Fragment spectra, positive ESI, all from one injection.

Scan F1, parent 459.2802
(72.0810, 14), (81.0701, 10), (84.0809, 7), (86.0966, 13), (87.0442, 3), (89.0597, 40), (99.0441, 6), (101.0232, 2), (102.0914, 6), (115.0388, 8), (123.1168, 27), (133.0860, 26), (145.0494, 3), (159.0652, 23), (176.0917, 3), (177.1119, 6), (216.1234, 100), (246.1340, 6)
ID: Fragments with one fitting formula: 133.0860 C6H13O3+, 123.1168 C9H15+, 115.0388 C5H7O3+, 102.0914 C5H12NO+, 99.0441 C5H7O2+, 89.0597 C4H9O2+, 86.0966 C5H12N+, 84.0809 C5H10N+, 81.0701 C6H9+, 72.0810 C4H10N+. Eluted at 118 s.

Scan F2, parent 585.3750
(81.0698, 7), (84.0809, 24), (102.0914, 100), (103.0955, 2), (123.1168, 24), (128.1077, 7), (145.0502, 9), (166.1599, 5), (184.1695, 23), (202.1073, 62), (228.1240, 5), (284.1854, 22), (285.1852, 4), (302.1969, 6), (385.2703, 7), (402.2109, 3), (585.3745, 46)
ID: Best ion formula, uncertain: C30H53N2O9+. (p = 0.69). Eluted at 119 s.
Peaks:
- m/z 81.0698 C6H9+
- m/z 84.0809 C5H10N+
- m/z 102.0914 C5H12NO+
- m/z 123.1168 C9H15+
- m/z 128.1077 C7H14NO+
- m/z 145.0502 C6H9O4+
- m/z 166.1599 C11H20N+
- m/z 184.1695 C11H22NO+
- m/z 202.1073 C9H16NO4+
- m/z 228.1240 C11H18NO4+
- m/z 284.1854 C15H26NO4+
- m/z 285.1852 C19H25O2+
- m/z 302.1969 C15H28NO5+
- m/z 385.2703 C20H37N2O5+
- m/z 585.3745 precursor
Chance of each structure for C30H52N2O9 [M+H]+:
- CC1(C)CC(OC(=O)CCC(=O)OC2CC(C)(C)N(CCOC(=O)CCC(=O)O)C(C)(C)C2)CC(C)(C)N1CCO (in silico): 10%
- something else: 90%

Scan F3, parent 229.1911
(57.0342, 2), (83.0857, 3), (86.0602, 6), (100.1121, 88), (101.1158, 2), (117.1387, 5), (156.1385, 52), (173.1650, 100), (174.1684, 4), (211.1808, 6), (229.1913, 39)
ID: [M+H]+ of C12H24N2O2, probably N-[6-(propanoylamino)hexyl]propanamide, CCC(=O)NCCCCCCNC(=O)CC. (p = 0.74). Eluted at 119 s.
Peaks:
- m/z 86.0602 C4H8NO+
- m/z 100.1121 C6H14N+
- m/z 117.1387 C6H17N2+
- m/z 156.1385 C9H18NO+ (loss of C3H7NO)
- m/z 173.1650 C9H21N2O+ (loss of C3H4O)
- m/z 211.1808 C12H23N2O+ (loss of H2O)
- m/z 229.1913 precursor
Chance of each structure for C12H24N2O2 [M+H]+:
- N-[6-(propanoylamino)hexyl]propanamide, CCC(=O)NCCCCCCNC(=O)CC: 74%
- something else: 26%

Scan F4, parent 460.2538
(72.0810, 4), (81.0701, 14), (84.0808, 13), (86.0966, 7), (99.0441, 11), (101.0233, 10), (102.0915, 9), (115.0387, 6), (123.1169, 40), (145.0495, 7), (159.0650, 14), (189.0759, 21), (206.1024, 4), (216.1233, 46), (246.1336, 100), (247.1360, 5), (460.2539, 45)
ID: Best ion formula, uncertain: C22H38NO9+. (p = 0.87). Eluted at 119 s.
Peaks:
- m/z 72.0810 C4H10N+
- m/z 81.0701 C6H9+
- m/z 84.0808 C5H10N+
- m/z 86.0966 C5H12N+
- m/z 99.0441 C5H7O2+
- m/z 101.0233 C4H5O3+
- m/z 102.0915 C5H12NO+
- m/z 115.0387 C5H7O3+
- m/z 123.1169 C9H15+
- m/z 145.0495 C6H9O4+
- m/z 159.0650 C7H11O4+
- m/z 189.0759 C8H13O5+
- m/z 216.1233 C10H18NO4+
- m/z 246.1336 C11H20NO5+
- m/z 460.2539 precursor

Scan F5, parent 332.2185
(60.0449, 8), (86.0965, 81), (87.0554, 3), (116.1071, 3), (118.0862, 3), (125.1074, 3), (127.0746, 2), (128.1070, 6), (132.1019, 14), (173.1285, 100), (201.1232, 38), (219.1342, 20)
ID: [M+H]+ of C15H29N3O5; a weak lead is Leu-Ser-Ile, CCC(C)C(NC(=O)C(CO)NC(=O)C(N)CC(C)C)C(=O)O or something close to it. (p = 0.51). Eluted at 120 s.
Peaks:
- m/z 60.0449 C2H6NO+
- m/z 86.0965 C5H12N+
- m/z 128.1070 C7H14NO+
- m/z 132.1019 C6H14NO2+
- m/z 173.1285 C8H17N2O2+
- m/z 201.1232 C9H17N2O3+
- m/z 219.1342 C9H19N2O4+
Chance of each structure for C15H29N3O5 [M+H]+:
- Ile-Ser-Ile, CCC(C)C(N)C(=O)NC(CO)C(=O)NC(C(=O)O)C(C)CC: 11%
- Leu-Ser-Leu, CC(C)CC(N)C(=O)NC(CO)C(=O)NC(CC(C)C)C(=O)O: 6%
- Ile-Ser-Leu, CCC(C)C(N)C(=O)NC(CO)C(=O)NC(CC(C)C)C(=O)O: 4%
- Leu-Ser-Ile, CCC(C)C(NC(=O)C(CO)NC(=O)C(N)CC(C)C)C(=O)O: 4%
- something else: 75%

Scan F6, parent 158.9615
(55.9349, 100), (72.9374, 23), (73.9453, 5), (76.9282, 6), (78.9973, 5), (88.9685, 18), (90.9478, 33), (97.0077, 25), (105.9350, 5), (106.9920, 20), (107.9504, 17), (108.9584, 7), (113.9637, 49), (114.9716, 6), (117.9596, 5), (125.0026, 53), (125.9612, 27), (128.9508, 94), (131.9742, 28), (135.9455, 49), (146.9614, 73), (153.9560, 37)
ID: Likely inorganic or metal-containing ion. (p = 0.80). Eluted at 121 s.

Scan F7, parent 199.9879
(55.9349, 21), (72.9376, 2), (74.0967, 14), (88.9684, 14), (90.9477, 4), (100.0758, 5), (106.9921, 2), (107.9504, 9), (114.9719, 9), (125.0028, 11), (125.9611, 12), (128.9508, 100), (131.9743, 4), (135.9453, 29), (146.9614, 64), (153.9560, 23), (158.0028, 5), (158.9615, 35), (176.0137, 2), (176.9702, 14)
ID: Likely inorganic or metal-containing ion. (p = 0.80). Eluted at 121 s.

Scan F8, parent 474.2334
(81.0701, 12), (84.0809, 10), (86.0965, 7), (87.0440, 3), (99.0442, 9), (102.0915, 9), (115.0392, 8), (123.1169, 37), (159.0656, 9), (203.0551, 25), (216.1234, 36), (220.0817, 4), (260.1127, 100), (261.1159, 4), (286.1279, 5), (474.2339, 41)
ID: Best ion formula, uncertain: C22H36NO10+. (p = 0.70). Eluted at 122 s.
Peaks:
- m/z 81.0701 C6H9+
- m/z 84.0809 C5H10N+
- m/z 86.0965 C5H12N+
- m/z 99.0442 C5H7O2+
- m/z 102.0915 C5H12NO+
- m/z 115.0392 C5H7O3+
- m/z 123.1169 C9H15+
- m/z 159.0656 C7H11O4+
- m/z 203.0551 C8H11O6+
- m/z 216.1234 C10H18NO4+
- m/z 220.0817 C8H14NO6+
- m/z 260.1127 C11H18NO6+
- m/z 286.1279 C13H20NO6+
- m/z 474.2339 precursor

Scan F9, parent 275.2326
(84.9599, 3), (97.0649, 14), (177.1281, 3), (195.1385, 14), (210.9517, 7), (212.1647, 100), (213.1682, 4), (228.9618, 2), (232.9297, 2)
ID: Best ion formula, uncertain: C14H31N2O3+. (p = 0.51). Eluted at 124 s.
Peaks:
- m/z 97.0649 C6H9O+
- m/z 212.1647 C12H22NO2+ (loss of C2H9NO)

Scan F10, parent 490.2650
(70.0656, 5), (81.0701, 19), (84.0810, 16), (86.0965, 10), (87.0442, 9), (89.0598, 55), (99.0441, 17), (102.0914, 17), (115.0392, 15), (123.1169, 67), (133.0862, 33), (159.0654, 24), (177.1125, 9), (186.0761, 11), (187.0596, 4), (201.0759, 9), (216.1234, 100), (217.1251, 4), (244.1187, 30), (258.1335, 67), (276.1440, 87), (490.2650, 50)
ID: Best ion formula, uncertain: C23H40NO10+. This scan alone may not settle the call. (p = 0.80). Eluted at 125 s.
Peaks:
- m/z 70.0656 C4H8N+
- m/z 81.0701 C6H9+
- m/z 84.0810 C5H10N+
- m/z 86.0965 C5H12N+
- m/z 87.0442 C4H7O2+
- m/z 89.0598 C4H9O2+
- m/z 99.0441 C5H7O2+
- m/z 102.0914 C5H12NO+
- m/z 115.0392 C5H7O3+
- m/z 123.1169 C9H15+
- m/z 133.0862 C6H13O3+
- m/z 159.0654 C7H11O4+
- m/z 177.1125 C8H17O4+
- m/z 186.0761 C8H12NO4+
- m/z 187.0596 C8H11O5+
- m/z 201.0759 C9H13O5+
- m/z 216.1234 C10H18NO4+
- m/z 244.1187 C11H18NO5+
- m/z 258.1335 C12H20NO5+
- m/z 276.1440 C12H22NO6+
- m/z 490.2650 precursor

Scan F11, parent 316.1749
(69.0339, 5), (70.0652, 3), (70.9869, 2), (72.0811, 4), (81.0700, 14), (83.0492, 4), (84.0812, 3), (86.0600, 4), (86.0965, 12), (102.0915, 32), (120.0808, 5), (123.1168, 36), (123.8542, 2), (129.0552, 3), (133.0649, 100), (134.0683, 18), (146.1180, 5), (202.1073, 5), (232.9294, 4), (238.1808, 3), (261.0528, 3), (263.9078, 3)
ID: Fragments with one fitting formula: 123.1168 C9H15+, 120.0808 C8H10N+, 102.0915 C5H12NO+, 86.0965 C5H12N+, 81.0700 C6H9+. Ranked ion formulas (unconfirmed): C15H26NO6+ (score 0.49, explains 84%). Eluted at 126 s.

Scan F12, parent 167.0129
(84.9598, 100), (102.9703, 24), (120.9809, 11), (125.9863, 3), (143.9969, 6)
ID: Likely inorganic or metal-containing ion. (p = 0.80). Eluted at 127 s.

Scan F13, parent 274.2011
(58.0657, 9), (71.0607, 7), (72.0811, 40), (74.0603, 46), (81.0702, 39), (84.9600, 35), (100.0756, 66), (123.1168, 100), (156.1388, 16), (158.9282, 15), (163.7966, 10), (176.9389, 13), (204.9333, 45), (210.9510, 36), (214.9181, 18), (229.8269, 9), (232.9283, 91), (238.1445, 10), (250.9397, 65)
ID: Composition C14H28NO4+; not identified further. This scan alone may not settle the call. Eluted at 127 s.

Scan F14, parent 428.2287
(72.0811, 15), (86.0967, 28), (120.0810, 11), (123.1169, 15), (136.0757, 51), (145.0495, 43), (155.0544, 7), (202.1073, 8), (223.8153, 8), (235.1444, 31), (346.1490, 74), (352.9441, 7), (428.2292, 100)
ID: Ranked ion formulas (unconfirmed): C21H34NO8+ (score 0.67, explains 75%). Under C21H34NO8+: fragment formulas: 346.1490 C15H24NO8+, 202.1073 C9H16NO4+, 155.0544 C4H11O6+, 145.0495 C6H9O4+, 123.1169 C9H15+. Eluted at 128 s.

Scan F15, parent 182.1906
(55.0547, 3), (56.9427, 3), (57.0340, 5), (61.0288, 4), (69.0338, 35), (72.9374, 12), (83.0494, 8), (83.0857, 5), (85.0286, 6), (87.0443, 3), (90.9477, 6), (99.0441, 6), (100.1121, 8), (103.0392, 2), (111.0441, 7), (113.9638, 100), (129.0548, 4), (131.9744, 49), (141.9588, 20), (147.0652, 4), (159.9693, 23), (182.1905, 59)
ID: Best ion formula, uncertain: C12H24N+. Much of the strong signal is not assigned to this ion. Eluted at 130 s.

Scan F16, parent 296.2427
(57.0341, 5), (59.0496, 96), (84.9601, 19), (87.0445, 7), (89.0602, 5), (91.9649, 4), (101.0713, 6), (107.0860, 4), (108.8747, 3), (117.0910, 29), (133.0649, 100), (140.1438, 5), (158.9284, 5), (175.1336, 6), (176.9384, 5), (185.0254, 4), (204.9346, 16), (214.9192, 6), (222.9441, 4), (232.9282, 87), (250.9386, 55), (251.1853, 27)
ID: C14H34NO5+; most likely C14H30O5 as [M+NH4]+. No structure assigned. Eluted at 130 s.

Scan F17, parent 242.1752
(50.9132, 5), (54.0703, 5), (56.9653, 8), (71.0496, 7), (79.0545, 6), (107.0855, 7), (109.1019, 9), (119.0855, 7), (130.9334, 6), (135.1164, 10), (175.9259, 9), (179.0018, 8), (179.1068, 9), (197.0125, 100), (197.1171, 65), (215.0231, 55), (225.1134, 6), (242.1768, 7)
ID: Composition C13H24NO3+; not identified further. This scan alone may not settle the call. Much of the strong signal is not assigned to this ion. Eluted at 131 s.

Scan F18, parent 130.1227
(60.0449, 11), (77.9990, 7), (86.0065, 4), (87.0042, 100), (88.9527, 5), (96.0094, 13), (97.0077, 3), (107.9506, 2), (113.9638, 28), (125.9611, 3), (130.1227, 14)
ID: Best ion formula, uncertain: C7H16NO+. Much of the strong signal is not assigned to this ion. Eluted at 131 s.

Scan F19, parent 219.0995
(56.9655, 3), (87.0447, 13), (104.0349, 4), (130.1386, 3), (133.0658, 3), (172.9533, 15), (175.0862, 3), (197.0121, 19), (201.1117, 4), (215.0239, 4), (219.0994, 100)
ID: Composition C11H16NaO3+; not identified further. Another ion of the same compound would help confirm this. Eluted at 132 s.

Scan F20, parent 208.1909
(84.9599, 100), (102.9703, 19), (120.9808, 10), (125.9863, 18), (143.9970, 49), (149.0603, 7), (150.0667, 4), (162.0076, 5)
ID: Best ion formula, uncertain: C10H26NO3+. This spectrum alone may not be enough to confirm it. Much of the strong signal is not assigned to this ion. Eluted at 133 s.

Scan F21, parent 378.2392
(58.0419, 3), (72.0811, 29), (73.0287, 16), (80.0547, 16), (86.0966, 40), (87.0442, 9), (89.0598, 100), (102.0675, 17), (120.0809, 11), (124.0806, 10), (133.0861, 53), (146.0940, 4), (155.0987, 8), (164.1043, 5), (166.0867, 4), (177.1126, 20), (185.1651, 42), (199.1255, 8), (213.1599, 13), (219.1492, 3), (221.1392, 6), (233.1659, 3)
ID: [M+H]+ of C20H31N3O4; a weak lead is Val-Leu-Phe, CC(C)CC(NC(=O)C(N)C(C)C)C(=O)NC(Cc1ccccc1)C(=O)O or something close to it. Likely class: Polypeptides. (p = 0.51). Eluted at 136 s.
Peaks:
- m/z 72.0811 C4H10N+
- m/z 73.0287 C3H5O2+
- m/z 86.0966 C5H12N+
- m/z 87.0442 C4H7O2+
- m/z 120.0809 C8H10N+
- m/z 166.0867 C9H12NO2+
- m/z 185.1651 C10H21N2O+
- m/z 213.1599 C11H21N2O2+

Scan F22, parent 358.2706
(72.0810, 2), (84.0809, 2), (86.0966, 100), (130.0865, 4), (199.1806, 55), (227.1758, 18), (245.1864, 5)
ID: C18H36N3O4+; most likely C18H35N3O4 as [M+H]+. No structure assigned. (p = 0.99). Eluted at 136 s.
Peaks:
- m/z 86.0966 C5H12N+
- m/z 199.1806 C11H23N2O+
- m/z 227.1758 C12H23N2O2+
- m/z 245.1864 C12H25N2O3+
Chance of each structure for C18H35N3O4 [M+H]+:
- Leu-leu-leu, CC(C)CC(N)C(=O)NC(CC(C)C)C(=O)NC(CC(C)C)C(=O)O: 15%
- Ile-Ile-Ile, CCC(C)C(N)C(=O)NC(C(=O)NC(C(=O)O)C(C)CC)C(C)CC: 4%
- something else: 81%

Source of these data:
Source given for the study: environmental samples
Instrument: Q Exactive
Preparation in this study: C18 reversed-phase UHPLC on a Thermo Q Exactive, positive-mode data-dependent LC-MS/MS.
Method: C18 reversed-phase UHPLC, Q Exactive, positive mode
Study: EMP 500 Metabolomics
